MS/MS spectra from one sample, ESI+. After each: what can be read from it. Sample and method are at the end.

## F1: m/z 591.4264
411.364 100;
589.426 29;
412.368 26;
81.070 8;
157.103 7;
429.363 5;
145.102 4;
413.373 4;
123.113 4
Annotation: Ion formula probably C35H59O7+. This scan alone may not settle the call. It comes off at 6.7 min.

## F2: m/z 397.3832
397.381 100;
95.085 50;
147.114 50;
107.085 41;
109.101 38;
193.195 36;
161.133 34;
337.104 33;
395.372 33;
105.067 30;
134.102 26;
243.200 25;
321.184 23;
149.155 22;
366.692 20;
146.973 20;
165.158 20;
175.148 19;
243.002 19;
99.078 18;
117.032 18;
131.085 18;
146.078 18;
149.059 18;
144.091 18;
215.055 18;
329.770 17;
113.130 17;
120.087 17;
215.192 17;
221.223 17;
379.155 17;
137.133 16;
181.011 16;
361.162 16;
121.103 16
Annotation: Ion formula probably C29H49+. Much of the strong signal is not assigned to this ion. It comes off at 6.8 min.

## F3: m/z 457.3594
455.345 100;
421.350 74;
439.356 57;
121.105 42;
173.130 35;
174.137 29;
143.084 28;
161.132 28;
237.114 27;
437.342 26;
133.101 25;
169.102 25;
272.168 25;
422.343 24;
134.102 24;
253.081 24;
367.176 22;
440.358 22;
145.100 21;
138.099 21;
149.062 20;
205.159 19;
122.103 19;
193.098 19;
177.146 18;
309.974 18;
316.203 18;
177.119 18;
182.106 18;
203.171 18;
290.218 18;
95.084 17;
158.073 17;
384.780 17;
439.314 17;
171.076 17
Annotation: Fragments with one fitting formula: 161.132 C12H17+, 133.101 C10H13+. It comes off at 6.8 min.

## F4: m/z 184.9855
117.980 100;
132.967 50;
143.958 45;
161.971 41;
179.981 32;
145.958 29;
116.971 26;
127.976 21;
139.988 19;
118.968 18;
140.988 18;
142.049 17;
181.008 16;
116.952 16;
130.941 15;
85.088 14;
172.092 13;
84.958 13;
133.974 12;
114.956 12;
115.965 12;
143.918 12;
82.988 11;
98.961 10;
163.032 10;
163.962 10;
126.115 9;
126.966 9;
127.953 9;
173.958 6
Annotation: Reads as inorganic or metal-containing ion. It comes off at 6.8 min.

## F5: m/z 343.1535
163.075 100 <C10H11O2+>;
105.031 30;
265.251 19;
164.077 8;
107.086 7 <C8H11+>;
213.184 7;
247.248 6;
181.156 6;
109.107 6;
180.943 6;
181.089 6;
123.118 6;
115.075 5 <C6H11O2+>;
237.111 5 <C13H17O4+>;
341.246 5;
123.043 5 <C7H7O2+>;
185.152 5;
99.120 4;
187.114 4;
254.223 4;
308.303 4;
111.082 4;
293.297 4;
81.069 4 <C6H9+>;
97.101 4 <C7H13+>;
106.037 4;
143.092 4;
153.128 4;
169.158 4
Annotation: Tentatively Di(propylene glycol) dibenzoate, CC(COCC(C)OC(=O)c1ccccc1)OC(=O)c1ccccc1 or a related isomer (C20H22O5, [M+H]+). It comes off at 6.8 min.
Ranked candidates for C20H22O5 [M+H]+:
- Di(propylene glycol) dibenzoate, CC(COCC(C)OC(=O)c1ccccc1)OC(=O)c1ccccc1 (42%)
- 2-(2-benzoyloxypropoxy)propyl benzoate, CC(COC(=O)c1ccccc1)OCC(C)OC(=O)c1ccccc1 (5%)
- 3-(3-benzoyloxypropoxy)propyl benzoate, O=C(OCCCOCCCOC(=O)c1ccccc1)c1ccccc1 (4%)
- none of these (49%)

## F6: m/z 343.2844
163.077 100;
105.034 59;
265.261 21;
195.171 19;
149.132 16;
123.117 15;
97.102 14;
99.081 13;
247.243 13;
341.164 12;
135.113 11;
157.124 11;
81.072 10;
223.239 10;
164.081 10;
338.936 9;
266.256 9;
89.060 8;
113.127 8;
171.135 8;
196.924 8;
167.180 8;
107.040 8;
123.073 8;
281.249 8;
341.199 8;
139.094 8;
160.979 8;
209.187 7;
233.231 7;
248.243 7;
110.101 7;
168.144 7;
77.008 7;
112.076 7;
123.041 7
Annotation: Ion formula probably C20H39O4+. It comes off at 6.8 min.

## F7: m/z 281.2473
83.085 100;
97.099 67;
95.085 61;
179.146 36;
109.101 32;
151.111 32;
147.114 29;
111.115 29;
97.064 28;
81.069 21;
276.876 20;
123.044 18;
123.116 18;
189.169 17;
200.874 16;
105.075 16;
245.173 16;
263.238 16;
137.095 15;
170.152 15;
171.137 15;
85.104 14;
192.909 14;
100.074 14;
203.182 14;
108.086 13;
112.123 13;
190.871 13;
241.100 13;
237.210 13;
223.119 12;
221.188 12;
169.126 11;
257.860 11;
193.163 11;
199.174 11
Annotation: Ion formula C18H33O2+; adduct and structure open. Much of the strong signal is not assigned to this ion. It comes off at 6.9 min.

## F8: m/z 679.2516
337.109 100;
365.137 77 <C22H21O5+>;
366.132 26 <C21H20NO5+>;
338.108 25 <C27H14+•>;
677.461 13;
367.144 11;
676.468 11;
327.317 8;
436.363 8;
314.875 8;
136.966 7;
300.137 7 <C21H18NO+>;
181.116 7;
273.250 7;
275.217 7;
625.392 7;
213.165 7;
129.066 6 <C5H9N2O2+>;
139.079 6;
337.047 6;
340.115 6;
203.183 6;
342.168 6;
365.234 6;
175.115 6;
677.414 6;
104.993 6;
138.053 6;
253.156 6;
507.405 6;
676.330 6;
383.278 5;
91.039 5 <C3H7O3+>;
412.204 5 <C31H26N+>;
131.082 5 <C5H11N2O2+>;
213.127 5 <C15H17O+>
Annotation: Ion formula probably C36H35N6O8+. It comes off at 7.0 min.

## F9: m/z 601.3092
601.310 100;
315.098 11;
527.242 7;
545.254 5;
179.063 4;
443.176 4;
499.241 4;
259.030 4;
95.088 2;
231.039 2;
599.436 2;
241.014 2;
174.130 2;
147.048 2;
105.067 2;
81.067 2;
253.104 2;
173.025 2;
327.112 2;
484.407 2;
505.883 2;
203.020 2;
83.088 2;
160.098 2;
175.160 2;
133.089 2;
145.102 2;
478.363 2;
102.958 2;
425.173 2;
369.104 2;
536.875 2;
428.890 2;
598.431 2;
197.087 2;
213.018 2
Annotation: Ion formula probably C28H51NaO10P+. Another ion of the same compound would help confirm this. It comes off at 7.0 min.

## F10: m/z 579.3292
262.995 100 <C8H8O8P+>;
449.197 66;
180.990 57 <C4H6O6P+>;
319.059 46;
235.000 40 <C7H8O7P+>;
375.122 29;
145.004 25;
393.131 25 <C16H26O9P+>;
293.116 23 <C19H17O3+>;
237.052 23 <C8H14O6P+>;
216.987 21;
188.994 20 <C6H6O5P+>;
244.985 19 <C8H6O7P+>;
152.995 15 <C3H6O5P+>;
134.982 13;
450.201 13;
170.983 12 <C6H4O4P+>;
523.265 12 <C24H44O10P+ (loss of C4H8)>;
162.979 12 <C4H4O5P+>;
505.254 10 <C24H42O9P+ (loss of C4H10O)>;
263.999 10;
191.010 10 <C6H8O5P+>;
320.064 9;
207.008 8;
236.002 7;
199.001 7;
349.176 6 <C16H30O6P+>;
394.130 5;
291.062 4 <C11H16O7P+>;
347.129 4;
281.010 4;
376.120 4
Annotation: Ion formula probably C28H52O10P+. It comes off at 7.1 min.

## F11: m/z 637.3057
637.305 100 <precursor>;
581.243 70 <C29H43O8P2+ (loss of C4H8)>;
337.024 37 <C11H15O8P2+>;
582.242 26;
393.086 18 <C15H23O8P2+>;
147.116 17 <C11H15+>;
525.176 8;
338.037 6;
83.048 4 <C5H7O+>;
175.018 4;
469.126 3;
526.176 3;
337.106 3 <C20H17O5+>
Annotation: Ion formula probably C33H51O8P2+. It comes off at 7.1 min.
Ranked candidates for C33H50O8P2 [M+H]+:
- CC(C)(C)c1ccc(OP2(=O)OCC3(CO2)COP(=O)(Oc2ccc(C(C)(C)C)cc2C(C)(C)C)OC3)c(C(C)(C)C)c1 (47%)
- none of these (53%)

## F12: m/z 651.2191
337.105 100 <C18H18NaO5+>;
338.107 14;
649.427 7;
117.084 4;
648.463 4;
637.311 4
Annotation: Ion formula C36H36NaO10+; adduct and structure open. This scan alone may not settle the call. It comes off at 7.1 min.

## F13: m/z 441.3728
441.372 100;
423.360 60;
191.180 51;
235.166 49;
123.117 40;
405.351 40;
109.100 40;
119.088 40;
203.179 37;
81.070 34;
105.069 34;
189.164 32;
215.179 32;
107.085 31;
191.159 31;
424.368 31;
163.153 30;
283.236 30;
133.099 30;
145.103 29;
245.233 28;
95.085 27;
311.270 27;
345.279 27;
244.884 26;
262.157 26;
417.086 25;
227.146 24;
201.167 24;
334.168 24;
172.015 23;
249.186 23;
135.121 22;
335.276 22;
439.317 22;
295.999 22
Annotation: Ion formula C30H49O2+; adduct and structure open. Much of the strong signal is not assigned to this ion. It comes off at 7.1 min.

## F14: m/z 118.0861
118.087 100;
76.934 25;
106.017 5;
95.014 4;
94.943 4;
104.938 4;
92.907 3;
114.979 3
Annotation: Ion formula C5H12NO2+; adduct and structure open. This scan alone may not settle the call. It comes off at 7.1 min.

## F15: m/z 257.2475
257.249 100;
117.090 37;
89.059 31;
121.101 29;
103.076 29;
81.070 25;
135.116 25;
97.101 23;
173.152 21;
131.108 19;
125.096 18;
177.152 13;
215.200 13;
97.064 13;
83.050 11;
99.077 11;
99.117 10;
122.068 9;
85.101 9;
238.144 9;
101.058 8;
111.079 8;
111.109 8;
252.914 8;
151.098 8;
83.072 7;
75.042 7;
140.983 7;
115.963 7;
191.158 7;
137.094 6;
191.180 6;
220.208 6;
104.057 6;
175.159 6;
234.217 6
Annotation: Neutral losses: C3H6 to 215.200. Fragments with one fitting formula: 97.101 C7H13+, 85.101 C6H13+. It comes off at 7.2 min.

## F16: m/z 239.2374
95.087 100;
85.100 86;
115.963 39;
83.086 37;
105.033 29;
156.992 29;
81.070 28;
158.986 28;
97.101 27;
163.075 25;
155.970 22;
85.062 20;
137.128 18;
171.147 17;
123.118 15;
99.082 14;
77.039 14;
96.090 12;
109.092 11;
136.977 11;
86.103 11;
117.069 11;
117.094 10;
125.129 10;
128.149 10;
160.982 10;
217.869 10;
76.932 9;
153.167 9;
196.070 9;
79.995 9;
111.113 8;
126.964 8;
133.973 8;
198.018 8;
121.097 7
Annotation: Ion formula C16H31O+; adduct and structure open. This scan alone may not settle the call. Much of the strong signal is not assigned to this ion. It comes off at 7.2 min.

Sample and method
Species: Homo sapiens
Instrument: maXis
Recent antibiotic use: <6 months
Material: stool
Extract: ethanol extraction
Dataset: CMI - UVA Fecal Metabolomics 10.11.2018
MassIVE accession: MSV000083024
